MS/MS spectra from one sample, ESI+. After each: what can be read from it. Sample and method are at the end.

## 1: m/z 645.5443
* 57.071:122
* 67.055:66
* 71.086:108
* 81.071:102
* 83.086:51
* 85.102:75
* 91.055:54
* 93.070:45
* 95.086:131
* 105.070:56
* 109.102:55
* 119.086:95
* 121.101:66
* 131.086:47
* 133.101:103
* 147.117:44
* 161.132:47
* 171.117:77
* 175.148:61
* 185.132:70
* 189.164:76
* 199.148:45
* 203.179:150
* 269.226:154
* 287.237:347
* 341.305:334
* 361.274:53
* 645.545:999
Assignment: Composition C41H73O5+; not identified further. Class: Glycerolipids. Estimated probability 1.00. Eluted at 1187 s.
Peak formulas, by exact mass: 57.071: C4H9+; 67.055: C5H7+; 71.086: C5H11+; 81.071: C6H9+; 83.086: C6H11+; 85.102: C6H13+; 91.055: C7H7+; 93.070: C7H9+; 95.086: C7H11+; 105.070: C8H9+; 109.102: C8H13+; 119.086: C9H11+; 121.101: C9H13+; 131.086: C10H11+; 133.101: C10H13+; 147.117: C11H15+; 161.132: C12H17+; 171.117: C13H15+; 175.148: C13H19+; 185.132: C14H17+; 189.164: C14H21+; 199.148: C15H19+; 203.179: C15H23+; 269.226: C20H29+; 645.545: precursor

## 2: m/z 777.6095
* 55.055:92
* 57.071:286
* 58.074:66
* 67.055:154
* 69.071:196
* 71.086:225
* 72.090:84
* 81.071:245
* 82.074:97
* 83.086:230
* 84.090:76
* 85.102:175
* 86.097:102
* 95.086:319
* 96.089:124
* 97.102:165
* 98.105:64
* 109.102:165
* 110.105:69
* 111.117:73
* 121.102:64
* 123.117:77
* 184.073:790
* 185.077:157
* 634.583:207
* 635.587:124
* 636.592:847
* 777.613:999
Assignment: Tentative composition C42H86N2O8P+. Estimated probability 0.58. Eluted at 1186 s.
Peak formulas, by exact mass: 55.055: C4H7+; 57.071: C4H9+; 67.055: C5H7+; 69.071: C5H9+; 71.086: C5H11+; 81.071: C6H9+; 83.086: C6H11+; 85.102: C6H13+; 86.097: C5H12N+; 95.086: C7H11+; 97.102: C7H13+; 109.102: C8H13+; 111.117: C8H15+; 121.102: C9H13+; 123.117: C9H15+; 635.587: C36H80N2O4P+; 777.613: precursor

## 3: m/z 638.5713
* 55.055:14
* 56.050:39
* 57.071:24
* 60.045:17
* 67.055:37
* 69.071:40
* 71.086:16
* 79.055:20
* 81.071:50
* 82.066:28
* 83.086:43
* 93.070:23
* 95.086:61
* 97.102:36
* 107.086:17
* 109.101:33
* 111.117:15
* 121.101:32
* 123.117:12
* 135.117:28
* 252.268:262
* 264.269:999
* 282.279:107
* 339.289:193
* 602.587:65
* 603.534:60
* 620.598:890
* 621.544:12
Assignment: Tentative composition C39H76NO5+. Eluted at 1182 s.

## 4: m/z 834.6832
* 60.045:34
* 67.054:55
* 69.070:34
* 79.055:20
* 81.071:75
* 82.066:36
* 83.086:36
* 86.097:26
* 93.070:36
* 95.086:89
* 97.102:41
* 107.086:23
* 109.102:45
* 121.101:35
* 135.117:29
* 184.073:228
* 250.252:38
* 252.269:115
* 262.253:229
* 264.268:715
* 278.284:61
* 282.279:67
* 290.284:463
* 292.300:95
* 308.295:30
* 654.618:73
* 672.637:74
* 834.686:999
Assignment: Low-mass fragments fit 109.102 C8H13+, 97.102 C7H13+, 95.086 C7H11+, 93.070 C7H9+, 83.086 C6H11+, 81.071 C6H9+, 67.054 C5H7+. Formula: undetermined. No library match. Eluted at 1187 s.

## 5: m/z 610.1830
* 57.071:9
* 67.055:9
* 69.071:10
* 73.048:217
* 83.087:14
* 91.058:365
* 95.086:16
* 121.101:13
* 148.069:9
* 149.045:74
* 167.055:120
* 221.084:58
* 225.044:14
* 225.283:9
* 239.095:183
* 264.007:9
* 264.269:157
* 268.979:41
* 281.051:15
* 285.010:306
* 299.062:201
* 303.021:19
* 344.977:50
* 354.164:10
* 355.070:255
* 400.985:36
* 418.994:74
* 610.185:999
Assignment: Reads as siloxane background ion. Estimated probability 0.95. Eluted at 1183 s.

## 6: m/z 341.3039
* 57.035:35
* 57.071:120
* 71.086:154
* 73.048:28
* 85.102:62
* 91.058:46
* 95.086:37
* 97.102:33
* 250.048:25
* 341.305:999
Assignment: Probably MG 18:0, C21H42O4, as [M+H-H2O]+. Estimated probability 0.81. Eluted at 1186 s.
Peak formulas, by exact mass: 57.035: C3H5O+; 57.071: C4H9+; 71.086: C5H11+; 85.102: C6H13+; 95.086: C7H11+; 97.102: C7H13+; 341.305: precursor

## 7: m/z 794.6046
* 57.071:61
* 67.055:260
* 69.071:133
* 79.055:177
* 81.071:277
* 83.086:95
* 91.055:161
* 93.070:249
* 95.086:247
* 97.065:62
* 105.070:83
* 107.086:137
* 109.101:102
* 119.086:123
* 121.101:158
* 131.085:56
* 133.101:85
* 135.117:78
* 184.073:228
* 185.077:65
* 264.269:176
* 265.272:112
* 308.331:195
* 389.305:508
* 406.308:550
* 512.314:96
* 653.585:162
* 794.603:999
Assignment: Low-mass fragments fit 135.117 C10H15+, 133.101 C10H13+, 131.085 C10H11+, 121.101 C9H13+, 119.086 C9H11+, 109.101 C8H13+, 107.086 C8H11+, 105.070 C8H9+, 97.065 C6H9O+, 95.086 C7H11+, 93.070 C7H9+, 91.055 C7H7+, 83.086 C6H11+, 81.071 C6H9+, 79.055 C6H7+, 69.071 C5H9+, 67.055 C5H7+. Possible markers: 91.055 (benzyl or tropylium). Formula: undetermined. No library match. Eluted at 1186 s.

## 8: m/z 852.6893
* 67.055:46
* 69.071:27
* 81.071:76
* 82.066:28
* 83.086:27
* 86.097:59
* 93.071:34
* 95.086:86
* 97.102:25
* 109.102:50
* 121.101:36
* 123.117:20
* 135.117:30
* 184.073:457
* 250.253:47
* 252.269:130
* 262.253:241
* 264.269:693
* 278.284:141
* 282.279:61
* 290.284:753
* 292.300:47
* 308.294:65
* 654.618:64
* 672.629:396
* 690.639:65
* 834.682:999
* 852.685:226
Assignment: Precursor loses H2O to 834.682, C6H12O6 to 672.629. Low-mass fragments fit 109.102 C8H13+, 95.086 C7H11+, 86.097 C5H12N+, 81.071 C6H9+. Formula: undetermined. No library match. Eluted at 1186 s.

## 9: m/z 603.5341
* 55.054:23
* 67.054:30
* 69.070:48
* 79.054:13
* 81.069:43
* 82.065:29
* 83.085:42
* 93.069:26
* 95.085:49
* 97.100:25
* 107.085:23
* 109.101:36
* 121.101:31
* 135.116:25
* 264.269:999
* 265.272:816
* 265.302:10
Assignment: Composition C39H71O4+; not identified further. Much of the strong signal is not assigned to this ion. Eluted at 1188 s.

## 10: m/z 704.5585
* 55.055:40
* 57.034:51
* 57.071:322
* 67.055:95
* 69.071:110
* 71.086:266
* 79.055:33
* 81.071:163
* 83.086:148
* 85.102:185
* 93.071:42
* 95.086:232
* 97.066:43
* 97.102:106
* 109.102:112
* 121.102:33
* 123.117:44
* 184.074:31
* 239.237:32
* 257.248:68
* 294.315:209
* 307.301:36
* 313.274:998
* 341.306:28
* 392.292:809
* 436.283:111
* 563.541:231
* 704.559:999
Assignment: Composition C39H79NO7P+; not identified further. Estimated probability 1.00. Eluted at 1181 s.
Peak formulas, by exact mass: 57.034: C3H5O+; 57.071: C4H9+; 67.055: C5H7+; 69.071: C5H9+; 71.086: C5H11+; 81.071: C6H9+; 83.086: C6H11+; 85.102: C6H13+; 93.071: C7H9+; 95.086: C7H11+; 97.066: C6H9O+; 97.102: C7H13+; 109.102: C8H13+; 123.117: C9H15+; 257.248: C16H33O2+; 294.315: C20H40N+; 436.283: C21H43NO6P+; 563.541: C37H71O3+; 704.559: precursor

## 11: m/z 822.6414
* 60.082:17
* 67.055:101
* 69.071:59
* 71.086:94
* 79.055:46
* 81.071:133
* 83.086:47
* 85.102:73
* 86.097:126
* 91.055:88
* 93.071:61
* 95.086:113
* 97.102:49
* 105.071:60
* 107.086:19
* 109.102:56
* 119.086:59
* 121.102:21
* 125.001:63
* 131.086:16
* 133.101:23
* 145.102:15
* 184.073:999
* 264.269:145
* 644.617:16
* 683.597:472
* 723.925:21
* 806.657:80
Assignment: Low-mass fragments fit 119.086 C9H11+, 109.102 C8H13+, 105.071 C8H9+, 95.086 C7H11+, 93.071 C7H9+, 91.055 C7H7+, 86.097 C5H12N+, 85.102 C6H13+, 81.071 C6H9+, 71.086 C5H11+, 69.071 C5H9+, 67.055 C5H7+. Formula: undetermined. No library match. Eluted at 1184 s.

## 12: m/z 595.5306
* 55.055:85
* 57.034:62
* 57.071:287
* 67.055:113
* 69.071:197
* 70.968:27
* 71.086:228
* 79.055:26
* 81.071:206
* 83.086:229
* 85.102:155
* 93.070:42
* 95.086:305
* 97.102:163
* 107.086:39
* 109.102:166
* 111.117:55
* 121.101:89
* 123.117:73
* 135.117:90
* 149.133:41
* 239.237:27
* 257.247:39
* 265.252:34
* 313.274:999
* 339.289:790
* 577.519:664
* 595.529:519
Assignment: Composition C37H71O5+; not identified further. Class: Glycerolipids. Estimated probability 1.00. Eluted at 1183 s.
Peak formulas, by exact mass: 55.055: C4H7+; 57.034: C3H5O+; 57.071: C4H9+; 67.055: C5H7+; 69.071: C5H9+; 71.086: C5H11+; 81.071: C6H9+; 83.086: C6H11+; 85.102: C6H13+; 93.070: C7H9+; 95.086: C7H11+; 97.102: C7H13+; 109.102: C8H13+; 111.117: C8H15+; 121.101: C9H13+; 123.117: C9H15+; 135.117: C10H15+; 149.133: C11H17+; 339.289: C21H39O3+; 595.529: precursor

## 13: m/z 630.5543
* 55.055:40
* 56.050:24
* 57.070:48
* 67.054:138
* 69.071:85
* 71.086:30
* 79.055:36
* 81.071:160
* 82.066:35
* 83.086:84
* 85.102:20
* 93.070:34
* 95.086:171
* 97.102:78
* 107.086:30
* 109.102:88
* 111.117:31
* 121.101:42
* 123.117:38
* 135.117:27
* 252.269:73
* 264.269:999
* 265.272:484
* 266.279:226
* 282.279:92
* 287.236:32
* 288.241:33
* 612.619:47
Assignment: Low-mass fragments fit 109.102 C8H13+, 97.102 C7H13+, 95.086 C7H11+, 83.086 C6H11+, 81.071 C6H9+, 69.071 C5H9+, 67.054 C5H7+. Formula: undetermined. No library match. Eluted at 1187 s.

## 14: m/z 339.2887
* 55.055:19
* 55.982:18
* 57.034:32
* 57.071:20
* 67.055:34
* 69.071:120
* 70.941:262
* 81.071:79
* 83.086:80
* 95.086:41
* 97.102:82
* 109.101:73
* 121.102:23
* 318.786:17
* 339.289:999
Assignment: Composition C21H39O3+; not identified further. May be an in-source fragment. Estimated probability 1.00. Eluted at 1182 s.
Peak formulas, by exact mass: 55.055: C4H7+; 57.034: C3H5O+; 57.071: C4H9+; 67.055: C5H7+; 69.071: C5H9+; 81.071: C6H9+; 83.086: C6H11+; 95.086: C7H11+; 97.102: C7H13+; 109.101: C8H13+; 121.102: C9H13+; 339.289: precursor

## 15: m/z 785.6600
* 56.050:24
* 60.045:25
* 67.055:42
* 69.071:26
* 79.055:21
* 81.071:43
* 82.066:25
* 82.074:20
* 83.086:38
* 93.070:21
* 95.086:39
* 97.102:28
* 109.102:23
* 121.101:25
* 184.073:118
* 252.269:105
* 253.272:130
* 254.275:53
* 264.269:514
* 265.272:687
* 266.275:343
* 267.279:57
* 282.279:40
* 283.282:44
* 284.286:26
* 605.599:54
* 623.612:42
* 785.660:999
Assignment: Low-mass fragments fit 95.086 C7H11+, 83.086 C6H11+, 81.071 C6H9+, 67.055 C5H7+. Formula: undetermined. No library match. Eluted at 1182 s.

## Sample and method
Organism: Mus musculus
MS platform: Q Exactive
Study design: LC-MS/MS data from mouse whole brain lipid extracts and lipid standard mixes were acquired to support FDR-controlled metabolite annotation for imaging mass spectrometry. The runs differ mainly in collision energy and sample type (brain extract vs standard mix).
Genotype: wild type
Extract: chloroform lipid extract, 3x diluted
Material: whole brain
Method: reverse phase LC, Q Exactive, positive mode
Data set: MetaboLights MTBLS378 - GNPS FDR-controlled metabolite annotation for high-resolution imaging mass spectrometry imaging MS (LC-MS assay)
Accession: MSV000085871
